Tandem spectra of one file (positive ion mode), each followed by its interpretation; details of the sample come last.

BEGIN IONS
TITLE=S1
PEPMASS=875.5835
266.283 11 C18H36N+
284.294 18 C18H38NO+
420.286 11 C21H43NO5P+
438.295 100 C21H45NO6P+
439.299 23
440.295 5 C31H38NO+
END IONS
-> Best ion formula, uncertain: C42H89N2O12P2+. Another ion of the same compound would help confirm this. Eluted at 6.8 min.

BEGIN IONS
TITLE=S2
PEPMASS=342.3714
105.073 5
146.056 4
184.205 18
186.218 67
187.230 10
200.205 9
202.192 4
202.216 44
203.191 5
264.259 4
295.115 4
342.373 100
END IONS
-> The ion is C22H48NO+. A better scan would help confirm this. Eluted at 6.9 min.

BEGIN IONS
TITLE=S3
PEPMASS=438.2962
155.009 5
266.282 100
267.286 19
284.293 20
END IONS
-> The ion is C21H45NO6P+. A better scan would help confirm this. Eluted at 6.8 min.

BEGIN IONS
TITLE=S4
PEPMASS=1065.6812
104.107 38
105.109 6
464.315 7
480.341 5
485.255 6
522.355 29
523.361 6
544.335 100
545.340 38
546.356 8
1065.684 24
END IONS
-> The ion is C52H104N2NaO14P2+. A better scan would help confirm this. Much of the strong signal is not assigned to this ion. Eluted at 6.9 min.

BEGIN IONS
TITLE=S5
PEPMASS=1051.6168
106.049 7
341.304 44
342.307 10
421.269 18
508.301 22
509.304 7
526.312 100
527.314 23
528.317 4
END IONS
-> The ion is C48H97N2O18P2+. Much of the strong signal is not assigned to this ion. Eluted at 7.0 min.

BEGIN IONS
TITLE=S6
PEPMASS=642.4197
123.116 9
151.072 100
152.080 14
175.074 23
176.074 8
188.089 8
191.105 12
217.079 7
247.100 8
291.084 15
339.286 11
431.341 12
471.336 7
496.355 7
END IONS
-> Best ion formula, uncertain: C34H60NO10+. A better scan would help confirm this. Much of the strong signal is not assigned to this ion. Eluted at 6.5 min.

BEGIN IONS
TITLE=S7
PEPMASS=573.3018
95.087 6
98.984 12 H4O4P+
155.011 22
173.018 5
261.035 6
313.272 100 C19H37O3+
314.275 27
END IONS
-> Tentatively the lipid LPI 16:0 (C25H49O12P, [M+H]+). A better scan would help confirm this. Eluted at 6.2 min.

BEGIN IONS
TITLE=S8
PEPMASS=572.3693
104.106 33 C5H14NO+
105.107 5
107.085 8 C8H11+
123.046 10
124.995 9
146.983 13
175.149 5 C13H19+
184.072 100 C9H12O4+•
264.973 5
348.217 6 C20H30NO4+
382.331 5 C23H44NO3+
466.242 7
511.280 25
512.285 11
END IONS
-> [M+H]+ of LPC 22:4, C30H54NO7P. A better scan would help confirm this. Eluted at 7.0 min.

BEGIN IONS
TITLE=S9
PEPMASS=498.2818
86.096 8 C5H12N+
104.105 6
155.018 6
159.119 5
171.076 6
171.113 6
177.162 6
184.073 100 C5H15NO4P+
185.056 5
185.078 15
186.079 6
199.150 8
313.275 22 C19H37O3+
314.278 12
END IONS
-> Tentatively the lipid LPS 16:0 (C22H44NO9P, [M+H]+). A better scan would help confirm this. Eluted at 6.5 min.

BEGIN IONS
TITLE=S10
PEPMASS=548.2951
86.098 6
104.107 6 C5H14NO+
124.993 6
148.004 5
184.073 100 C5H15NO4P+
185.075 26
186.075 16
363.255 4
363.290 4 C23H39O3+
END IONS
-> Tentatively the lipid LPS 20:3 (C26H46NO9P, [M+H]+). Eluted at 6.4 min.

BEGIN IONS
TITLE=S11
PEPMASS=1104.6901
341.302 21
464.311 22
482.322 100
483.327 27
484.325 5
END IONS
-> Best ion formula, uncertain: C56H104N3O14P2+. Another ion of the same compound would help confirm this. Eluted at 7.2 min.

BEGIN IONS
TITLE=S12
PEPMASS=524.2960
98.980 10
104.104 14
106.049 10 C3H8NO3+
121.103 7
135.113 8
155.007 23
173.020 7 C3H10O6P+
184.071 28
185.074 13
265.248 8
339.289 100 C21H39O3+
340.291 14
341.306 8
352.283 15 C21H38NO3+
END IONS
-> Probably LPS 18:1, C24H46NO9P, as [M+H]+. A better scan would help confirm this. Eluted at 6.6 min.

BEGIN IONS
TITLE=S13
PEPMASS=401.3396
109.066 4
137.059 100 C8H9O2+
138.063 4
148.055 4
149.094 7
151.077 9
163.079 10
177.091 25 C11H13O2+
178.092 6
179.097 5
191.103 12
END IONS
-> Best ion formula, uncertain: C27H45O2+. A better scan would help confirm this. Eluted at 7.1 min.
Possible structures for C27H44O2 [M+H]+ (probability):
  CC(C)=CCCC(C)CCCC(C)CCCC1(C)CCc2cc(O)cc(C)c2O1 0.08
  CC(=CCCC(C)CCCC1(C)CCc2cc(O)cc(C)c2O1)CCCC(C)C 0.03
  something else 0.89

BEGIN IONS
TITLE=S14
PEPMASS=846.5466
88.039 7 C3H6NO2+
106.051 16
155.012 7
173.019 8
260.052 6 C6H15NO8P+
267.265 7
341.304 100 C21H41O3+
342.313 14
354.304 7
421.269 29 C21H42O6P+
508.305 13 C24H47NO8P+
526.317 16
527.318 5
548.289 6
END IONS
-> Tentatively the lipid PS 38:3;O2 (C44H80NO12P, [M+H]+). Eluted at 7.0 min.

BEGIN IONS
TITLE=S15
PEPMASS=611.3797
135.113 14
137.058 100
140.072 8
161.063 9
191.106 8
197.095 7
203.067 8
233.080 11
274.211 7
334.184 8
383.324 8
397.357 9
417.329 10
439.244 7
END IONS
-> Best ion formula, uncertain: C33H55O10+. A better scan would help confirm this. Eluted at 6.3 min.

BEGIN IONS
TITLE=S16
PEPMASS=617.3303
151.075 100 C9H11O2+
152.079 12
165.089 13
175.074 53 C11H11O2+
176.080 11
191.104 27
203.106 12 C13H15O2+
205.121 25 C13H17O2+
217.085 28 C13H13O3+
247.094 24
291.084 27
313.275 10 C19H37O3+
423.290 10 C28H39O3+
443.317 13 C28H43O4+
END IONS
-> Best ion formula, uncertain: C34H49O10+. Eluted at 6.6 min.

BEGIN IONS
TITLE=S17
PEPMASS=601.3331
98.982 9
155.011 29 C3H8O5P+
199.018 4
267.258 5
341.304 100 C21H41O3+
342.308 25
END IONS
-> Probably LPI 18:0, C27H53O12P, as [M+H]+. A better scan would help confirm this. Eluted at 6.8 min.

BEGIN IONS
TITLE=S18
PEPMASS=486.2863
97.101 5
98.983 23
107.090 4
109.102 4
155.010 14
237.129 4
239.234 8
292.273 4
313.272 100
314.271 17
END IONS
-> Tentatively the lipid LPG 16:0 (C22H45O9P, [M+H]+). What was isolated is the M+1 isotope of that ion. Eluted at 6.6 min.

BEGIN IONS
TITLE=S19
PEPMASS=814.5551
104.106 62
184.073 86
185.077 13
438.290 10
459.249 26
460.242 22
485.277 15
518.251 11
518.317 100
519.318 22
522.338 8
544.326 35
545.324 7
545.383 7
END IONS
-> Best ion formula, uncertain: C44H81NO10P+. A better scan would help confirm this. Eluted at 6.8 min.

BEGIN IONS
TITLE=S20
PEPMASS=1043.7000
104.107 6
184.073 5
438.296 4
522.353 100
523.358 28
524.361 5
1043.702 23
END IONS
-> The ion is C52H105N2O14P2+. Much of the strong signal is not assigned to this ion. Eluted at 6.8 min.

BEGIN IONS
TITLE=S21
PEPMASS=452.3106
84.071 6
107.086 11
110.105 11
119.088 7
120.013 6
120.995 13
138.020 16
138.137 6
155.012 17
162.022 13
229.189 6
280.299 100 C19H38N+
281.305 33
298.306 20
END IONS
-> C22H47NO6P+; most likely C22H46NO6P as [M+H]+. No structure assigned. A better scan would help confirm this. Eluted at 7.1 min.

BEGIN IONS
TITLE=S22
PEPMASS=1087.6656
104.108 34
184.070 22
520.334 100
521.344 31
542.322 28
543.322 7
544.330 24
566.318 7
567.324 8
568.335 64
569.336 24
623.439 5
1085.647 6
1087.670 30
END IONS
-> Best ion formula, uncertain: C56H101N2O14P2+. A better scan would help confirm this. Much of the strong signal is not assigned to this ion. Eluted at 6.4 min.

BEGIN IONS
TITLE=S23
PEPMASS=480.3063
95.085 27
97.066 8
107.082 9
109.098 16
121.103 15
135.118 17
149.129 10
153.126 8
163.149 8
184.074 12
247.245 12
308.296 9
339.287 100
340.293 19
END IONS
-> The ion is C23H47NO7P+. A better scan would help confirm this. Eluted at 6.6 min.

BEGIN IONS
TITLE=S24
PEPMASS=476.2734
113.086 6
145.998 8 C2H6NNaO3P+
195.006 26
209.096 6 C15H13O+
210.967 7
228.978 7
239.238 8 C16H31O+
313.271 75
314.264 13
315.281 6
353.270 11
415.220 9 C19H37NaO6P+
433.231 100 C19H39NaO7P+
434.236 19
END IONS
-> Tentatively the lipid LPE 16:0 (C21H44NO7P, [M+Na]+). Eluted at 6.6 min.

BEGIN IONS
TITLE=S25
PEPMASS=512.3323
86.094 11
95.086 5 C7H11+
104.107 39 C5H14NO+
124.998 10
131.086 6 C10H11+
151.077 6
184.074 100 C5H15NO4P+
209.018 4
217.040 5
255.151 9
267.146 8
329.267 6 C19H37O4+
335.298 7
510.361 4
END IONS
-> C24H51NO8P+; most likely C24H50NO8P as [M+H]+. No structure assigned. Eluted at 6.2 min.

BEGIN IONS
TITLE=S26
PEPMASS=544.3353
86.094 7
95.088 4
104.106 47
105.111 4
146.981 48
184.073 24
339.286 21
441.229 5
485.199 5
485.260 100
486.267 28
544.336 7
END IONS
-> Best ion formula, uncertain: C28H51NO7P+. A better scan would help confirm this. Eluted at 6.9 min.

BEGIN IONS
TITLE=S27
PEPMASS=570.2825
93.071 16
95.087 12
105.071 15 C8H9+
109.100 7 C8H13+
123.044 6 C7H7O2+
126.024 6
133.100 7 C10H13+
155.008 23
184.073 6 C5H15NO4P+
205.162 6
243.015 6
257.256 6
313.274 100 C19H37O3+
385.275 20 C25H37O3+
END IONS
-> Best ion formula, uncertain: C28H45NO9P+. A better scan would help confirm this. Eluted at 6.2 min.

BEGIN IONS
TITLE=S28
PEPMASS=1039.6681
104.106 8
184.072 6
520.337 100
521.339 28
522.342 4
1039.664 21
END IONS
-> Best ion formula, uncertain: C52H101N2O14P2+. Much of the strong signal is not assigned to this ion. Eluted at 6.5 min.

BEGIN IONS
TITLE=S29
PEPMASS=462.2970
84.079 5
93.071 6
95.084 20
98.984 15 H4O4P+
133.102 6 C10H13+
135.116 10 C10H15+
138.126 6
155.005 13
290.284 100 C20H36N+
291.287 25
308.293 49 C20H38NO+
309.296 13
388.259 11 C20H39NO4P+
462.297 7 precursor
END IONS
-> Probably LPE O-18:3, C23H44NO6P, as [M+H]+. Eluted at 6.5 min.

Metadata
Species: Mus musculus
MS platform: maXis
Run details: health: healthy; treatment: gavage of Glycocholic acid; extract: methanol-water (7:3); background: antibiotic treated (ampicillin, vancomycin, neomycin, metronidazole); material: colon; method: C18 reverse phase, ESI positive, maXis Impact HD
Dataset: Antibiotic Mice All Tissue
